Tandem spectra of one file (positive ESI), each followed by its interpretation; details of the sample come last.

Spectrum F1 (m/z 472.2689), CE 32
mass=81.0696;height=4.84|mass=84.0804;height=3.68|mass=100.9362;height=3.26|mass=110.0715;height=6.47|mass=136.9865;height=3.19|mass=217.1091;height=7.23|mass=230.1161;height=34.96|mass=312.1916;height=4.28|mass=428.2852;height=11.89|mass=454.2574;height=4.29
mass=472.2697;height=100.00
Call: Tentative composition C25H39NNaO6+. This ion alone may not settle the call. Confidence 0.65. Retention time: 8.5 min.

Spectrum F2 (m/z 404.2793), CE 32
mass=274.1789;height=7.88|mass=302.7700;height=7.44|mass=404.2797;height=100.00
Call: Tentative composition C24H38NO4+. This scan alone may not settle the call. Retention time: 8.5 min.

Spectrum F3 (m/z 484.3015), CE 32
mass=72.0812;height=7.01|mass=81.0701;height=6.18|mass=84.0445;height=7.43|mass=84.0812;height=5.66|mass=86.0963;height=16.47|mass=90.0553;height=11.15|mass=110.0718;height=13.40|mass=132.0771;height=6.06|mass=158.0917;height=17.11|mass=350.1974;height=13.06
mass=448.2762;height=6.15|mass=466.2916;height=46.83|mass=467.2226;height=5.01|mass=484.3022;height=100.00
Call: Mass differences fit H2O to 466.2916. Tentative composition C24H42N3O7+. This ion alone may not settle the call. Confidence 0.53. Retention time: 8.5 min.

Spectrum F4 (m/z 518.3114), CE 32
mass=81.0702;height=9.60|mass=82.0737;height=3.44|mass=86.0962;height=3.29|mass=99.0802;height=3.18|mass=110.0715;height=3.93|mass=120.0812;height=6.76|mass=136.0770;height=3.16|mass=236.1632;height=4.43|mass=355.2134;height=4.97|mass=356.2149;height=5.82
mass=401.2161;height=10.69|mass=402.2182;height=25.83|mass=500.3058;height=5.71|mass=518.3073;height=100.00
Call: Low-mass fragments fit 120.0812 C8H10N+, 110.0715 C5H8N3+, 99.0802 C6H11O+, 86.0962 C5H12N+, 81.0702 C6H9+. Retention time: 8.5 min.

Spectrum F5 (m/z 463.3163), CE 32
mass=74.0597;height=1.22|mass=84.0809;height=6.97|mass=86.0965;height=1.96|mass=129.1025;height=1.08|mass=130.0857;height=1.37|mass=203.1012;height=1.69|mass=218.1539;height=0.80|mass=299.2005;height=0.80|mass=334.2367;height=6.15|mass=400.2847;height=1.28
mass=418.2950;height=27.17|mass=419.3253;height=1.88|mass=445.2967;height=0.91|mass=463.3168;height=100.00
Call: Mass differences fit CH3NO to 418.2950. Tentative composition C26H43N2O5+. This scan alone may not settle the call. Confidence 0.73. Retention time: 8.5 min.

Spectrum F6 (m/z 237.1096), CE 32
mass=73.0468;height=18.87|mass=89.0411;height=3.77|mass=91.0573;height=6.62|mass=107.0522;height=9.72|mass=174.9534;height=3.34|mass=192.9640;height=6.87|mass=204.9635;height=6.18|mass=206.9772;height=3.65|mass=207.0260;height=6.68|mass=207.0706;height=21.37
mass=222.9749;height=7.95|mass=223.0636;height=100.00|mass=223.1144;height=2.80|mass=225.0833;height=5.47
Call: Likely siloxane background ion. Confidence 0.95. The spectrum may be mixed. Retention time: 8.5 min.

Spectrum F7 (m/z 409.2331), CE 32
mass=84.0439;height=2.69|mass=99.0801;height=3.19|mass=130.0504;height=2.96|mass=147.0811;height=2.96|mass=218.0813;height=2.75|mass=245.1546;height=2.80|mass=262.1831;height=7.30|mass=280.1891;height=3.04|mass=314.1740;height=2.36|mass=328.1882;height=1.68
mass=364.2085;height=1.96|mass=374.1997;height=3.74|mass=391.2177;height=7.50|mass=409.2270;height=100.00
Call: Low-mass fragments fit 130.0504 C5H8NO3+, 99.0801 C6H11O+, 84.0439 C4H6NO+. Retention time: 8.5 min.

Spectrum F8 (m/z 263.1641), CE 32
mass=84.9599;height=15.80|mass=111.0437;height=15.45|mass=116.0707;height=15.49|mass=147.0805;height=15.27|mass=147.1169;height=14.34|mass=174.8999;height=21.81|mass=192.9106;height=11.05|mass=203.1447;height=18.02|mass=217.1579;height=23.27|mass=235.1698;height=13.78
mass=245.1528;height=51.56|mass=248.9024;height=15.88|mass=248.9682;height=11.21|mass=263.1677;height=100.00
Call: Mass differences fit H2O to 245.1528, CO to 235.1698, CH2O2 to 217.1579. Low-mass fragments fit 147.1169 C11H15+, 111.0437 C6H7O2+. Retention time: 8.5 min.

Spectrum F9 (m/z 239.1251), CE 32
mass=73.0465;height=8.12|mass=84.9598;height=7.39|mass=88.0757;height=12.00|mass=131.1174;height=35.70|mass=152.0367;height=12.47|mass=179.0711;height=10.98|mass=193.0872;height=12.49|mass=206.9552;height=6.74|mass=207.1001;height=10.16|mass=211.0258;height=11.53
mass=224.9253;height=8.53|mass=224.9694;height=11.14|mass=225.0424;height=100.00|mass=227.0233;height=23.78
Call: Likely siloxane background ion. Confidence 0.95. The spectrum may be mixed. Retention time: 8.5 min.

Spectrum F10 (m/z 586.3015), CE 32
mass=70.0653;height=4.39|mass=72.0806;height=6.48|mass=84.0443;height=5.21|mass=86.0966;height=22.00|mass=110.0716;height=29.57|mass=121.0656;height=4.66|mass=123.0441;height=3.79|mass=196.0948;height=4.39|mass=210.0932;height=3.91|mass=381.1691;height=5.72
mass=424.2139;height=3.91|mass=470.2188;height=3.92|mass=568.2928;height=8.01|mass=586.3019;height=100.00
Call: Low-mass fragments fit 123.0441 C7H7O2+, 110.0716 C5H8N3+, 86.0966 C5H12N+, 84.0443 C4H6NO+, 72.0806 C4H10N+, 70.0653 C4H8N+. The spectrum may be mixed. Retention time: 8.5 min.

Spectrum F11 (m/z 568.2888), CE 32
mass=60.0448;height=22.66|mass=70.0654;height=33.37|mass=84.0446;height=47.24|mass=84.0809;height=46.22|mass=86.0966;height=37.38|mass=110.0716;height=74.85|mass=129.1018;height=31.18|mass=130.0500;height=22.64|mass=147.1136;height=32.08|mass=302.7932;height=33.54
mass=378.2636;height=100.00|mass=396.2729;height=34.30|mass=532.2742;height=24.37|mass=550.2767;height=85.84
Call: Low-mass fragments fit 130.0500 C5H8NO3+, 110.0716 C5H8N3+, 86.0966 C5H12N+, 84.0809 C5H10N+, 84.0446 C4H6NO+, 70.0654 C4H8N+, 60.0448 C2H6NO+. The spectrum may be mixed. Retention time: 8.5 min.

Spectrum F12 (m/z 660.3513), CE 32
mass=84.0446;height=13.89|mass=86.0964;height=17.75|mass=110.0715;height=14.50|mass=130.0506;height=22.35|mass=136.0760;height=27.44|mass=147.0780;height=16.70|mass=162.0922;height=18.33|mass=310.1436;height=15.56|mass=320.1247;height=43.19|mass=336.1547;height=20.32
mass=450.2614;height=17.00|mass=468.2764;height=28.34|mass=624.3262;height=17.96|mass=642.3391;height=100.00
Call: Low-mass fragments fit 136.0760 C8H10NO+, 110.0715 C5H8N3+, 86.0964 C5H12N+, 84.0446 C4H6NO+. Retention time: 8.5 min.

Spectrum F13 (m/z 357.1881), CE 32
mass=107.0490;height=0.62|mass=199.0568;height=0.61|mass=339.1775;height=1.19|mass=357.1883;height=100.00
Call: Mass differences fit H2O to 339.1775. Tentative composition C16H30NaO7+. Confidence 0.68. Retention time: 8.5 min.

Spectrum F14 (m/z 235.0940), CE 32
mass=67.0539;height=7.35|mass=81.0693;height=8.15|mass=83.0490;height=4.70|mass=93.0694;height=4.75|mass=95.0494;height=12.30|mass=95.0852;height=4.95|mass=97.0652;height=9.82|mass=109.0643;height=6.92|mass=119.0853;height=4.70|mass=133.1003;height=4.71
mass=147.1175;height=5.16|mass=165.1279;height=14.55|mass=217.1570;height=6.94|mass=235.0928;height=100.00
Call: Low-mass fragments fit 119.0853 C9H11+, 97.0652 C6H9O+, 95.0852 C7H11+, 95.0494 C6H7O+, 93.0694 C7H9+, 83.0490 C5H7O+, 81.0693 C6H9+, 67.0539 C5H7+. Retention time: 8.6 min.

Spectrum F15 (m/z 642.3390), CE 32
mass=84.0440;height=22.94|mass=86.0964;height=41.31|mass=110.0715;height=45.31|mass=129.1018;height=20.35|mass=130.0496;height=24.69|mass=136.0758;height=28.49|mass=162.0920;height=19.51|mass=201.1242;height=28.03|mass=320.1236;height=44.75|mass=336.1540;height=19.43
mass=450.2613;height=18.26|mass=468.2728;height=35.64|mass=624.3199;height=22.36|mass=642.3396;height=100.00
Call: Low-mass fragments fit 136.0758 C8H10NO+, 130.0496 C5H8NO3+, 110.0715 C5H8N3+, 86.0964 C5H12N+, 84.0440 C4H6NO+. Ranked ion formulas (unconfirmed): C34H48N3O9+ 0.09. The spectrum may be mixed. Retention time: 8.6 min.

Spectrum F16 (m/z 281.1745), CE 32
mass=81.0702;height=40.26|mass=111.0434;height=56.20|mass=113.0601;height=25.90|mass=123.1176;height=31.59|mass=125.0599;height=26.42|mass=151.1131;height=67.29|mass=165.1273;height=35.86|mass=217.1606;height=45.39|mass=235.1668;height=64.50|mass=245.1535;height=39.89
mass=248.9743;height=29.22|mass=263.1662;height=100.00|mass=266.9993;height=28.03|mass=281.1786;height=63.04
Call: Mass differences fit 2 H2O to 245.1535. Low-mass fragments fit 165.1273 C11H17O+, 125.0599 C7H9O2+, 113.0601 C6H9O2+, 81.0702 C6H9+. Retention time: 8.6 min.

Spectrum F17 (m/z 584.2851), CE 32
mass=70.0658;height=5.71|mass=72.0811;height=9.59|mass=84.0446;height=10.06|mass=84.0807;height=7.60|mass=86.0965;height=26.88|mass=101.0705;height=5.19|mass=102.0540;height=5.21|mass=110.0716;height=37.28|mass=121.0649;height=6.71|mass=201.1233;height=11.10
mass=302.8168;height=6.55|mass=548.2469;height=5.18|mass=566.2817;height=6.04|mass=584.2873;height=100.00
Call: Low-mass fragments fit 121.0649 C8H9O+, 110.0716 C5H8N3+, 101.0705 C4H9N2O+, 86.0965 C5H12N+, 84.0807 C5H10N+, 84.0446 C4H6NO+, 72.0811 C4H10N+. Retention time: 8.6 min.

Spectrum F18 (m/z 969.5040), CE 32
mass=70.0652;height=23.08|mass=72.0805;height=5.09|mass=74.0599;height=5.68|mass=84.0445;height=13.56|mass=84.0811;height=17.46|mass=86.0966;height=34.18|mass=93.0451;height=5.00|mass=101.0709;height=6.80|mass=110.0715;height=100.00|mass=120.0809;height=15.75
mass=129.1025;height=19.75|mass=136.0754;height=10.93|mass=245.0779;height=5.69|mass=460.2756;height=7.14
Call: Low-mass fragments fit 136.0754 C8H10NO+, 129.1025 C6H13N2O+, 120.0809 C8H10N+, 110.0715 C5H8N3+, 86.0966 C5H12N+, 84.0811 C5H10N+, 84.0445 C4H6NO+, 70.0652 C4H8N+. The spectrum may be mixed. Retention time: 8.6 min.

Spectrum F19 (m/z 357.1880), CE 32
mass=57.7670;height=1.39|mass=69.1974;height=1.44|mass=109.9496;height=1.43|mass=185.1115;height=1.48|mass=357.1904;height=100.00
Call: Tentative composition C16H30NaO7+. This scan alone may not settle the call. Retention time: 8.6 min.

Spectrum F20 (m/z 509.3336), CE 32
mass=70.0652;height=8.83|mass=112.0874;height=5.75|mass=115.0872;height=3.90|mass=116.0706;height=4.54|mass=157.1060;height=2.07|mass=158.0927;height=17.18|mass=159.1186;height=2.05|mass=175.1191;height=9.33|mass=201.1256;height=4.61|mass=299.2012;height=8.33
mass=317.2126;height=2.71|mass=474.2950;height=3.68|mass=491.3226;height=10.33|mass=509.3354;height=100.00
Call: Mass differences fit H2O to 491.3226. Likely formula C26H44N4O6 ([M+H]+, ion C26H45N4O6+). Confidence 0.82. Retention time: 8.6 min.

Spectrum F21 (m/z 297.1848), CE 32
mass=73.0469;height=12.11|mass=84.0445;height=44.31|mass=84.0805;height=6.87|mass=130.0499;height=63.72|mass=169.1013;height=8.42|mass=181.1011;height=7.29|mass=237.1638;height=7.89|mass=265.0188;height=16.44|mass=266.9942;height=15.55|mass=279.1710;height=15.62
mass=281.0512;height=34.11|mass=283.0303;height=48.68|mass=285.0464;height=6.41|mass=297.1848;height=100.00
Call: Low-mass fragments fit 169.1013 C13H13+, 84.0805 C5H10N+, 84.0445 C4H6NO+. The spectrum may be mixed. Retention time: 8.6 min.

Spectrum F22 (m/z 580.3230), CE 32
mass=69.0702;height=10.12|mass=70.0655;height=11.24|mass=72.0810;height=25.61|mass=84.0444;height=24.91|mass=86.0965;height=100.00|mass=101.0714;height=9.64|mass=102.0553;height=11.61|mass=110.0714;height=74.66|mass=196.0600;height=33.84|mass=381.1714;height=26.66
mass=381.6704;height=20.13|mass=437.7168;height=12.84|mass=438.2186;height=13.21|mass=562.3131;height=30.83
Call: Mass differences fit H2O to 562.3131. Low-mass fragments fit 110.0714 C5H8N3+, 102.0553 C4H8NO2+, 101.0714 C4H9N2O+, 86.0965 C5H12N+, 84.0444 C4H6NO+, 72.0810 C4H10N+, 70.0655 C4H8N+, 69.0702 C5H9+. The spectrum may be mixed. Retention time: 8.6 min.

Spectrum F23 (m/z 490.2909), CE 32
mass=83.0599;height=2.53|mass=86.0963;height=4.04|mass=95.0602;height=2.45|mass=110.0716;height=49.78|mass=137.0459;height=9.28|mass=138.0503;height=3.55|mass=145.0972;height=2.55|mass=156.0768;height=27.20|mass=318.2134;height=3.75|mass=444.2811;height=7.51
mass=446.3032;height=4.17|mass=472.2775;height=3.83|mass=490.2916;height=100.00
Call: Main product ions: 446.3032 C25H40N3O4+, 156.0768 C6H10N3O2+, 145.0972 C6H13N2O2+, 110.0716 C5H8N3+, 86.0963 C5H12N+, 83.0599 C4H7N2+. Likely formula C26H39N3O6 ([M+H]+, ion C26H40N3O6+). Confidence 0.70. Retention time: 8.6 min.
Possible structures for C26H39N3O6 [M+H]+ (probability): O=C(CCCCCCC1C(=O)C=CC1C=CC(O)CCCCCO)NC(Cc1cnc[nH]1)C(=O)O (in silico) (0.13); CCCCCC(O)C=CC1C(=O)CC(=O)C1CCCCCCC(=O)NC(Cc1cnc[nH]1)C(=O)O (in silico) (0.05); CCCCCC(O)C=CC1C2CC(OO2)C1CC=CCCCC(=O)NC(Cc1cnc[nH]1)C(=O)O (in silico) (0.03); none of these (0.79)

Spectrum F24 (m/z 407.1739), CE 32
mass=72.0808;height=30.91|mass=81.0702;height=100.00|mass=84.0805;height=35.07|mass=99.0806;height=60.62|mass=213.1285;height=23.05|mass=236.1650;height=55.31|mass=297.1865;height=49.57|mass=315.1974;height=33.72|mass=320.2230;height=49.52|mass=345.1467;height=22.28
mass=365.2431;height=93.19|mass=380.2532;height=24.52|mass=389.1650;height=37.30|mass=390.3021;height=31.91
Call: Low-mass fragments fit 99.0806 C6H11O+, 84.0805 C5H10N+, 81.0702 C6H9+, 72.0808 C4H10N+. The spectrum may be mixed. Retention time: 8.6 min.

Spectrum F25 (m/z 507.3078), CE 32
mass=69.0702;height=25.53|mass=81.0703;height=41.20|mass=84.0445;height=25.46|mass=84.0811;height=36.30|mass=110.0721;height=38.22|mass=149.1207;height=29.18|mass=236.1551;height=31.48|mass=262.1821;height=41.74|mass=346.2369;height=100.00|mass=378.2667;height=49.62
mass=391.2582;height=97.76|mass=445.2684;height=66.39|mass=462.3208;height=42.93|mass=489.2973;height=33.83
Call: Mass differences fit H2O to 489.2973, C5H7NO3 to 378.2667. Low-mass fragments fit 84.0811 C5H10N+, 84.0445 C4H6NO+, 81.0703 C6H9+, 69.0702 C5H9+. The spectrum may be mixed. Retention time: 8.6 min.

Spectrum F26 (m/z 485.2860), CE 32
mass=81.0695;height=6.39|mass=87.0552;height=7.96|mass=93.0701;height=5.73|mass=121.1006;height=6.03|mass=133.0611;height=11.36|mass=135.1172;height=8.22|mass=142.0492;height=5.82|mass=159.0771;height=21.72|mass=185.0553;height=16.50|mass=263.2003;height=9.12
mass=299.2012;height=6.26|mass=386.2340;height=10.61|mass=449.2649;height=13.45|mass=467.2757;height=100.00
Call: Mass differences fit H2O to 467.2757, 2 H2O to 449.2649. Likely formula C24H40N2O8 ([M+H]+, ion C24H41N2O8+). Confidence 0.75. Retention time: 8.6 min.

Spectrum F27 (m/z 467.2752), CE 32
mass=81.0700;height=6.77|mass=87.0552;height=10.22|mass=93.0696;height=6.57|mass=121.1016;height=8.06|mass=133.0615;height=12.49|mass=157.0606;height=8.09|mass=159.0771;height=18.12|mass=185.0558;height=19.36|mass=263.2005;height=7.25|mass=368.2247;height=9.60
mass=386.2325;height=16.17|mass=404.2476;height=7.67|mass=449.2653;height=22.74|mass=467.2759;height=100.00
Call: Mass differences fit H2O to 449.2653. Fragment formulas: 449.2653 C24H37N2O6+, 386.2325 C23H32NO4+, 185.0558 C7H9N2O4+, 159.0771 C6H11N2O3+. Tentative composition C24H39N2O7+. Confidence 0.76. Retention time: 8.6 min.

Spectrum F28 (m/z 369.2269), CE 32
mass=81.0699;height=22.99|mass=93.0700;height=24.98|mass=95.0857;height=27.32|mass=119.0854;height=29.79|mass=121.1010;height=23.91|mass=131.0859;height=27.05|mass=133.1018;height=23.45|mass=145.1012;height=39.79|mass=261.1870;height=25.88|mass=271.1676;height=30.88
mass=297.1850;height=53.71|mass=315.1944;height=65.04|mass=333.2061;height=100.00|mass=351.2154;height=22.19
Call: Mass differences fit 2 H2O to 333.2061, 3 H2O to 315.1944. Assigned ions: 333.2061 C20H29O4+, 297.1850 C20H25O2+. Likely formula C20H32O6 ([M+H]+, ion C20H33O6+). Confidence 0.74. Retention time: 8.6 min.

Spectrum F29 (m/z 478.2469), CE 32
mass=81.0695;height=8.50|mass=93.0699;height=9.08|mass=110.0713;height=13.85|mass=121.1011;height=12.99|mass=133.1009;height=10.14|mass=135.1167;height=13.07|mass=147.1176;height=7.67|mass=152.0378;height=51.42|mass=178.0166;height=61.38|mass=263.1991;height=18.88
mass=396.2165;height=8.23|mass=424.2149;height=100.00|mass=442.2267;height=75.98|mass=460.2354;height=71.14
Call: Mass differences fit 2 H2O to 442.2267, 3 H2O to 424.2149. Low-mass fragments fit 135.1167 C10H15+, 133.1009 C10H13+, 121.1011 C9H13+, 110.0713 C5H8N3+, 93.0699 C7H9+, 81.0695 C6H9+. Retention time: 8.6 min.

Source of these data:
Species: Homo sapiens
Instrument: Thermo Q Exactive HF-X Orbitrap
Study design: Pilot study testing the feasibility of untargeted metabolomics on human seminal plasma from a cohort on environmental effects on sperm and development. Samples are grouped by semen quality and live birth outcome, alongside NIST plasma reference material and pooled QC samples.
Birth outcome: Not-live birth
Clinical group: normal semen quality
Material: seminal plasma
This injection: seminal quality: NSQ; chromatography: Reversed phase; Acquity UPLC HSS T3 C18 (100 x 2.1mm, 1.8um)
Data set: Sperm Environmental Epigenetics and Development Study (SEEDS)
